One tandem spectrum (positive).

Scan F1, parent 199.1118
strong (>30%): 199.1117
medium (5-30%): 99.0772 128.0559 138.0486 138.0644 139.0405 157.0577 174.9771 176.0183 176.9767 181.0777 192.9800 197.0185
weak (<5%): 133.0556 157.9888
Tentative composition C14H15O+. May be an in-source fragment. It comes off at 2.5 min.

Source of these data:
Source: Homo sapiens
Instrument: maXis
Run type: standard
Project: DrugMetabolism
